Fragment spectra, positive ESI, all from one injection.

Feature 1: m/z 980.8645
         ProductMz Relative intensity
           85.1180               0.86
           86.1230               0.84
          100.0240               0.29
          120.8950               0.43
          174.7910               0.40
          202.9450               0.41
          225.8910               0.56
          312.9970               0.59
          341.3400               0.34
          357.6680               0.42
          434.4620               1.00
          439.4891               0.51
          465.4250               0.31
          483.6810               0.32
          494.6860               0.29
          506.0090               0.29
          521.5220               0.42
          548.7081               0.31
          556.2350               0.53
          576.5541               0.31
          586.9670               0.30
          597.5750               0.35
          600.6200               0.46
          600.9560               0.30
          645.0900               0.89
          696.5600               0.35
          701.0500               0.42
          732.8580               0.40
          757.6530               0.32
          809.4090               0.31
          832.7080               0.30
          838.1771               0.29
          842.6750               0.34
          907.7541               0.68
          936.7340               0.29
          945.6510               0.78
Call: Tentative composition C63H114NO6+. Some main peaks are unassigned, so the spectrum may be mixed. Retention 40.1 min.

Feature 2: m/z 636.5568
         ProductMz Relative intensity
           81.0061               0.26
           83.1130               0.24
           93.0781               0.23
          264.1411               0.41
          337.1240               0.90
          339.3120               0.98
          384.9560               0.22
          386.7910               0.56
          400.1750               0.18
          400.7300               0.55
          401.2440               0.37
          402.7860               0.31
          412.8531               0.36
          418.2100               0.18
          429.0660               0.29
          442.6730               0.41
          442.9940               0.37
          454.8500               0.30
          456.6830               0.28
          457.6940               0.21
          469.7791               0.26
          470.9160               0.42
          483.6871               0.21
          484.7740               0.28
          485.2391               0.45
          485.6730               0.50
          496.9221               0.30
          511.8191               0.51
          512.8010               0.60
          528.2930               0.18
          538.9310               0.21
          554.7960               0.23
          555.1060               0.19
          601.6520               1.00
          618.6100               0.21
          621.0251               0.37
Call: Tentative composition C39H74NO5+. This scan alone may not settle the call. Some main peaks are unassigned, so the spectrum may be mixed. Retention 40.1 min.

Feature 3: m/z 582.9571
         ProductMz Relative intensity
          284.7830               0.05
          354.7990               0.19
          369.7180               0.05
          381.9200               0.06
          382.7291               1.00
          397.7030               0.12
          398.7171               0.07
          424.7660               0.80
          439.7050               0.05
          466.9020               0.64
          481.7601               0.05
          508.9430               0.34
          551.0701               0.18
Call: Reads as inorganic or metal-containing ion. Confidence 0.65. Retention 40.1 min.

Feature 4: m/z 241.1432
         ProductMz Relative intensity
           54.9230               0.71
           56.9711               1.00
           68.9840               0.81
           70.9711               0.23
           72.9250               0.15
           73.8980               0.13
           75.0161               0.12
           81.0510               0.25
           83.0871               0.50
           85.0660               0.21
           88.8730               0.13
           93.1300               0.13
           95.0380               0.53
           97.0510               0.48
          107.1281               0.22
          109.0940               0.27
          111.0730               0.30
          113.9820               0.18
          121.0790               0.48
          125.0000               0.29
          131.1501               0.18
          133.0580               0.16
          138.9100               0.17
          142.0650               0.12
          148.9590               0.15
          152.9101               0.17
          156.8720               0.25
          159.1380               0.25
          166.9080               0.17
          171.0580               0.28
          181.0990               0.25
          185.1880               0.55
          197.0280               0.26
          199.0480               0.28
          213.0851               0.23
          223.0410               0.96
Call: Unassigned. Retention 40.1 min.

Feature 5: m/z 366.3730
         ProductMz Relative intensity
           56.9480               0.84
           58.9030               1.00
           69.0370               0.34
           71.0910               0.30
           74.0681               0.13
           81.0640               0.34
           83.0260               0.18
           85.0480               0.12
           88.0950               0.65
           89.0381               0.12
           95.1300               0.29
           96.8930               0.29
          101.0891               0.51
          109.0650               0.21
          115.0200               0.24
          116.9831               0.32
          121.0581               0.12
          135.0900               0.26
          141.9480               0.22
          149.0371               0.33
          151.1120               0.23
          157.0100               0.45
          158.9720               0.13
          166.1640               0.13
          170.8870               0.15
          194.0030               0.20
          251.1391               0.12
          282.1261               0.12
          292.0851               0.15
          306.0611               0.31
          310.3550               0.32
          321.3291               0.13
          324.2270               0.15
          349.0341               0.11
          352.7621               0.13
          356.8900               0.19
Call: Not annotated. Retention 40.1 min.

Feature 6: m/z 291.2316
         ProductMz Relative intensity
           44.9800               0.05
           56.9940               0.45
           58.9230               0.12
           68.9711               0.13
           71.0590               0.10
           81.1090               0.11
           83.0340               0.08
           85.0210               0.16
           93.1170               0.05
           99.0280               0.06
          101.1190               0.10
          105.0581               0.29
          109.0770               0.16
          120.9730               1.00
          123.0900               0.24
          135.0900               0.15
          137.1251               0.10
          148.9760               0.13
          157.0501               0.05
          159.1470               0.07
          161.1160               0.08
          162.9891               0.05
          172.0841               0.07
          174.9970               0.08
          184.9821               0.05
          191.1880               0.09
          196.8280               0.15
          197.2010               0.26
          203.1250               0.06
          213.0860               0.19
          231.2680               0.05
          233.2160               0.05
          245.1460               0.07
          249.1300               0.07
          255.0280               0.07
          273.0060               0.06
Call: Tentative composition C19H31O2+. This scan alone may not settle the call. Some main peaks are unassigned, so the spectrum may be mixed. Retention 40.1 min.

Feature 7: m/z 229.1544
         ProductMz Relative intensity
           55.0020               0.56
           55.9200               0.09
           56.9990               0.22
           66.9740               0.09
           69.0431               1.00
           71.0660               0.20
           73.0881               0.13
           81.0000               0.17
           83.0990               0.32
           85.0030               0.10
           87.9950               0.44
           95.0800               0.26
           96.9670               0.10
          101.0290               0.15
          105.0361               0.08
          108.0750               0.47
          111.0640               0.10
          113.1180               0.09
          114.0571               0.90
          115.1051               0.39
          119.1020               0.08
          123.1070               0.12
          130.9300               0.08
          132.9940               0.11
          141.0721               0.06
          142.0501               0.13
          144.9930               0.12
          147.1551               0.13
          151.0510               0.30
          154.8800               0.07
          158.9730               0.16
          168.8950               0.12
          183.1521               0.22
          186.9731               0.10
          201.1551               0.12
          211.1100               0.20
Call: Tentative composition C11H21N2O3+. This scan alone may not settle the call. Retention 40.1 min.

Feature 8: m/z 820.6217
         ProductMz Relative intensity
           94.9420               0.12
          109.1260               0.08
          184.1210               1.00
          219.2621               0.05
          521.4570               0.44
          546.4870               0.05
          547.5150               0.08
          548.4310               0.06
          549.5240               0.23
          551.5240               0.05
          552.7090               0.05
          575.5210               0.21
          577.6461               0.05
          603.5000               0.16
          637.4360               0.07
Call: Tentative composition C48H87NO7P+. Retention 40.1 min.

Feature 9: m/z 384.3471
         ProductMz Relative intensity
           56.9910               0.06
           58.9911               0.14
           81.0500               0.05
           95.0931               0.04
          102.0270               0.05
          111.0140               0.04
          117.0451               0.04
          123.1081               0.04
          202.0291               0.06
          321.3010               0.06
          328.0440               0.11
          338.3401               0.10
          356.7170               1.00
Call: Tentative composition C23H46NO3+. Some main peaks are unassigned, so the spectrum may be mixed. Retention 40.1 min.

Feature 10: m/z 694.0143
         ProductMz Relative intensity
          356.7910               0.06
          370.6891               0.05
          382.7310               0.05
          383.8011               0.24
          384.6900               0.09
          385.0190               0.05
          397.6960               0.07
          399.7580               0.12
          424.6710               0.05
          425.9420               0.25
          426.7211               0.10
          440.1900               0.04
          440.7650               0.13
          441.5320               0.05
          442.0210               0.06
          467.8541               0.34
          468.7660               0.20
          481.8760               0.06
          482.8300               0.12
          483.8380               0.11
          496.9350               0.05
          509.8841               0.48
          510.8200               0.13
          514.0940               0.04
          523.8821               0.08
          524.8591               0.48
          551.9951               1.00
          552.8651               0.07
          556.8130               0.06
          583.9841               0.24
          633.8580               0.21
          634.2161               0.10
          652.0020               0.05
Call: Reads as inorganic or metal-containing ion. Confidence 0.65. Retention 40.1 min.

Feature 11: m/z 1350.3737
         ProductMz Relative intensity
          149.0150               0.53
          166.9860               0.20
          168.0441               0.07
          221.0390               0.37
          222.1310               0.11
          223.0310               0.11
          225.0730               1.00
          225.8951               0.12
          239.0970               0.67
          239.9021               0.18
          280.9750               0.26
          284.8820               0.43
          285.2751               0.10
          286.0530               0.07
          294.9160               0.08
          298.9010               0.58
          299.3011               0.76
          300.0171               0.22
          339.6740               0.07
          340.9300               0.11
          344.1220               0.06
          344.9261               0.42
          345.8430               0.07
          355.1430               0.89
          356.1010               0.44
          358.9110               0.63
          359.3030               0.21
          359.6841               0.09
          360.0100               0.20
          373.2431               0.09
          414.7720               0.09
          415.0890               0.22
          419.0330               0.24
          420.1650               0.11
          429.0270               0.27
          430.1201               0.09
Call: Reads as siloxane background ion. This scan alone may not settle the call. Confidence 0.93. Retention 40.1 min.

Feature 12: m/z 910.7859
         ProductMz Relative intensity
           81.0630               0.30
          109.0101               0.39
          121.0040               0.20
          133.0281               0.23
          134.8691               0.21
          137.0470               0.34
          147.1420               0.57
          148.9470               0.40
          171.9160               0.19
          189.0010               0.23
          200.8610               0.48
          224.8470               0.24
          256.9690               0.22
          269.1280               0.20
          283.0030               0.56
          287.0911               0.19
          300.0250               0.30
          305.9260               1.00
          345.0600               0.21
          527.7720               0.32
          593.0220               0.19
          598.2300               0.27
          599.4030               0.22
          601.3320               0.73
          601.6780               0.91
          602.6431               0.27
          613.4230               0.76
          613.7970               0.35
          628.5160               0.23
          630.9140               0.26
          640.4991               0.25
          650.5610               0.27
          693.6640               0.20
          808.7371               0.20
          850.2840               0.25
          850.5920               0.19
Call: Tentative composition C58H104NO6+. Some main peaks are unassigned, so the spectrum may be mixed. Retention 40.2 min.

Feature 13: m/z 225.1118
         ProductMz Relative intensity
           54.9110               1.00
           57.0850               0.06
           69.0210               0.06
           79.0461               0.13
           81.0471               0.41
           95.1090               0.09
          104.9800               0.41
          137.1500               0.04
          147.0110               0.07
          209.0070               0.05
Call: Composition C12H17O4+; not identified further. This scan alone may not settle the call. Retention 40.2 min.

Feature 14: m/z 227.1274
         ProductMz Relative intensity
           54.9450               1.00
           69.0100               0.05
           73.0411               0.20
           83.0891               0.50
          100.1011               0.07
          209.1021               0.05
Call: Composition C12H19O4+; not identified further. This scan alone may not settle the call. Some main peaks are unassigned, so the spectrum may be mixed. Retention 40.2 min.

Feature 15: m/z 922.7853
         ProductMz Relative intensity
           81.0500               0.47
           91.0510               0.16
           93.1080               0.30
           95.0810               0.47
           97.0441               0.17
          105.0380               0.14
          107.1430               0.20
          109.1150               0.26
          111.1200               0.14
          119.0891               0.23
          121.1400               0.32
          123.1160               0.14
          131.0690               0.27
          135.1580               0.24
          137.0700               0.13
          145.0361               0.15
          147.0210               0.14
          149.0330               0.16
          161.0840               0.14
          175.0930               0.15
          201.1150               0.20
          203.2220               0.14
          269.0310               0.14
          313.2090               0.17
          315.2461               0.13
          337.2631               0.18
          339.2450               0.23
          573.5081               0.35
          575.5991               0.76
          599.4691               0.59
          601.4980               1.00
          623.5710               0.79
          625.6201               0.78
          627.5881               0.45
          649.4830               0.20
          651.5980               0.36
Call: Tentative composition C59H104NO6+. Retention 40.2 min.

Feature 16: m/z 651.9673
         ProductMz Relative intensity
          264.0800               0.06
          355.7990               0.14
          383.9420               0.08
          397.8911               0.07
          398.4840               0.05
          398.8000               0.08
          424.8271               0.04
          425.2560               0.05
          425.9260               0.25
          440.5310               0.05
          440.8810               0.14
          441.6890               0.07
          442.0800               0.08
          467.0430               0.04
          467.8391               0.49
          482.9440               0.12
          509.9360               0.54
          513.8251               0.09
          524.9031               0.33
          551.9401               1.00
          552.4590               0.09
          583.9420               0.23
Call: Reads as inorganic or metal-containing ion. Confidence 0.65. Retention 40.2 min.

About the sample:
Sample origin: Homo sapiens
MS platform: Orbitrap Eclipse
Method: MS/MS in quadrupole linear ion trap
Material: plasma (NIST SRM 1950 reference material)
Data set: Maximizing MS/MS Acquisition for Lipidomics Using Capillary Separation and Orbitrap Tribrid Mass Spectrometer
Tags: lipidomics, nanoLC, tribrid instrument
